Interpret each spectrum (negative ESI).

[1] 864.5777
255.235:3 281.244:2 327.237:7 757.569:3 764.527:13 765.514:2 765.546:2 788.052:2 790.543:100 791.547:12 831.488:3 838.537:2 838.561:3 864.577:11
The ion is C48H83NO10P-. RT = 2.4 min

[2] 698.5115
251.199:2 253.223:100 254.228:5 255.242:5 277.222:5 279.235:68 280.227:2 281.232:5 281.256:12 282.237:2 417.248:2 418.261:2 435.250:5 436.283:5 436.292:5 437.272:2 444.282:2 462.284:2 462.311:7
The ion is C39H73NO7P-. This scan alone may not settle the call. RT = 2.4 min

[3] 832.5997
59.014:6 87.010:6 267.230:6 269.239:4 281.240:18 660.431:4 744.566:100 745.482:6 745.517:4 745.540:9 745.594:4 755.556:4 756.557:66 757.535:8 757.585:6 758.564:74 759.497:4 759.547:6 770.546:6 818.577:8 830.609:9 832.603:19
Ion formula probably C45H85NO10P-. What was isolated is the M+2 isotope of that ion. Confidence 0.63. RT = 2.4 min

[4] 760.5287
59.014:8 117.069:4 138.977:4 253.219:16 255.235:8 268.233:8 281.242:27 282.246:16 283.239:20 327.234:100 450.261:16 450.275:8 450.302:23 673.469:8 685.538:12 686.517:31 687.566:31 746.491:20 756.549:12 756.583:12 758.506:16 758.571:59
Ion formula probably C44H75NO7P-. RT = 2.4 min

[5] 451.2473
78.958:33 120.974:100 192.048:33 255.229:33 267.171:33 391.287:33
Ion formula probably C21H40O8P-. This scan alone may not settle the call. Much of the strong signal is not assigned to this ion. RT = 2.4 min

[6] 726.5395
253.210:4 257.221:2 279.233:6[C18H31O2-] 280.239:2 281.249:50[C18H33O2-] 282.244:3[C17H32NO2-] 282.263:2 301.209:15 302.229:2 305.244:3 306.251:3 307.270:4 436.277:3 444.270:2 462.275:2 462.299:3[C23H45NO6P-] 673.488:2 720.501:37 721.497:6 724.221:2 726.537:100[precursor]
Likely the lipid PE O-36:3 (C41H78NO7P, [M-H]-). This scan alone may not settle the call. Confidence 0.88. RT = 2.4 min

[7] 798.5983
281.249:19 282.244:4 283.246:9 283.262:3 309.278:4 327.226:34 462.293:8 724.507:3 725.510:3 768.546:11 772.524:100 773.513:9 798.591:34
Ion formula probably C45H85NO8P-. This scan alone may not settle the call. Much of the strong signal is not assigned to this ion. RT = 2.4 min

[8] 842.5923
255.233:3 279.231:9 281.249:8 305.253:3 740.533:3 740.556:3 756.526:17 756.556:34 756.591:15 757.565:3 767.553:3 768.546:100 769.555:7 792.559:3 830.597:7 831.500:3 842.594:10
The ion is C46H85NO10P-. Much of the strong signal is not assigned to this ion. RT = 2.4 min

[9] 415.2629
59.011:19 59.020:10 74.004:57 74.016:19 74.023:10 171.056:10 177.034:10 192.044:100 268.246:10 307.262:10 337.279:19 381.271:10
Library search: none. Ranked ion formulas (unconfirmed): C21H39N2O4S- (74% of fragment height). Low-mass fragments fit 74.023 C2H4NO2-. RT = 2.5 min

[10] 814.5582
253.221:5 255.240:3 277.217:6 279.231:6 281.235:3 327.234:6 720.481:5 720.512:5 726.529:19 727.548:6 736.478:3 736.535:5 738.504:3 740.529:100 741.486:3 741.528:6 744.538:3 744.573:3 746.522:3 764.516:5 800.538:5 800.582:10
Ion formula probably C44H81NO10P-. RT = 2.4 min

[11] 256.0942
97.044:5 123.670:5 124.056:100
Ion formula probably C10H14N3O5-. This scan alone may not settle the call. Much of the strong signal is not assigned to this ion. RT = 2.3 min

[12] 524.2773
177.174:15 196.036:29[C5H11NO5P-] 229.197:29[C17H25-] 283.251:44 327.239:100 524.276:59[precursor]
A weak lead: LPE 22:6, C27H44NO7P, [M-H]-. This scan alone may not settle the call. Confidence 0.59. RT = 2.4 min

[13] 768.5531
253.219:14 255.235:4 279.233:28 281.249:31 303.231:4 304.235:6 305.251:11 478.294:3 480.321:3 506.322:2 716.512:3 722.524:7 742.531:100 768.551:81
The ion is C43H79NO8P-. This scan alone may not settle the call. RT = 2.4 min

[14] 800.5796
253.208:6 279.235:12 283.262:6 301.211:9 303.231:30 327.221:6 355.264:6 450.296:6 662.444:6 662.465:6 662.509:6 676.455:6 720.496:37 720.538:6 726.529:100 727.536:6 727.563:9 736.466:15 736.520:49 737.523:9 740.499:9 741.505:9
Ion formula probably C44H83NO9P-. This scan alone may not settle the call. RT = 2.4 min

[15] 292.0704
124.048:100 135.033:6[C4H8ClN2O-] 152.068:6[C3H10N3O4-] 178.034:6
Ion formula probably C10H15ClN3O5-. Another ion of the same compound would help confirm this. Confidence 0.76. RT = 2.3 min

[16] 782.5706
229.199:3 255.224:6 281.244:22 282.249:17 283.241:10[C21H31-] 301.223:3 303.234:3 327.232:52 436.268:5 745.466:9 745.555:100 746.526:91 782.567:23[precursor]
Ion formula probably C44H81NO8P-. This scan alone may not settle the call. Confidence 0.79. RT = 2.4 min

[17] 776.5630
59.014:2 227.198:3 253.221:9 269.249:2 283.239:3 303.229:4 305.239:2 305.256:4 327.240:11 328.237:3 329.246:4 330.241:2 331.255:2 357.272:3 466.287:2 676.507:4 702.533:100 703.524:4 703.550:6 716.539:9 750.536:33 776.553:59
Ion formula probably C45H79NO7P-. This scan alone may not settle the call. RT = 2.4 min

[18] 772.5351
279.230:3[C18H31O2-] 281.249:8[C18H33O2-] 282.244:4[C17H32NO2-] 283.248:8 303.231:1 305.246:2[C20H33O2-] 327.234:41[C22H31O2-] 328.241:1 444.287:2 462.299:5 508.313:1 698.504:2 766.533:4 768.546:16 769.528:1 769.555:1 772.528:100[precursor]
Likely the lipid PE O-40:8 (C45H76NO7P, [M-H]-). Confidence 0.75. RT = 2.4 min

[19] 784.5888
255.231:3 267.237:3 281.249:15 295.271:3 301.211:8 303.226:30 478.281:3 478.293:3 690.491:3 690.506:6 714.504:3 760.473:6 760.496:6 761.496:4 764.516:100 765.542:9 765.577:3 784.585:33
Ion formula probably C44H83NO8P-. Much of the strong signal is not assigned to this ion. RT = 2.4 min

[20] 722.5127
259.240:3 303.229:80[C18H32NaO2-] 304.235:4 418.267:2 436.280:8 718.496:2 718.533:3 722.516:100[precursor]
Likely the lipid PE O-34:2 (C39H76NO7P, [M+Na-2H]-). Another ion of the same compound would help confirm this. Confidence 0.86. RT = 2.4 min

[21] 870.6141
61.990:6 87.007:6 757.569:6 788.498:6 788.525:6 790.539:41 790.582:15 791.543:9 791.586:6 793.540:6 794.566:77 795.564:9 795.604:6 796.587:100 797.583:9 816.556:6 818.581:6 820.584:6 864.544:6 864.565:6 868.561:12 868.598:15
Ion formula probably C48H87NO10P-. What was isolated is the M+2 isotope of that ion. Confidence 0.66. RT = 2.4 min

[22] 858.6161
281.249:9[C18H33O2-] 768.538:3 770.561:100 771.560:9[C43H80O9P- loss of C4H9NO] 784.604:7 844.598:17 845.603:2
Ion formula probably C47H89NO10P-. This scan alone may not settle the call. Confidence 0.80. The spectrum may be mixed. RT = 2.4 min

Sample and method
Organism: Homo sapiens
Mass spectrometer: ABI Sciex 6600 TripleTOF
Study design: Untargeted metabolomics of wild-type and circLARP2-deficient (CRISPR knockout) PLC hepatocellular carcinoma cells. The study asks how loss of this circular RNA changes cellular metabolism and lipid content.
Genotype: circLARP2 knockout
Material: Cultured cells
Strain: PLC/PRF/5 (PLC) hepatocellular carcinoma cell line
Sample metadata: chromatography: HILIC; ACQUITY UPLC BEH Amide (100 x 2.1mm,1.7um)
Data set: A Mammalian Conserved Circular RNA CircLARP2 Regulates Hepatocellular Carcinoma Metastasis and Lipid Metabolism (Part 1)
Accession: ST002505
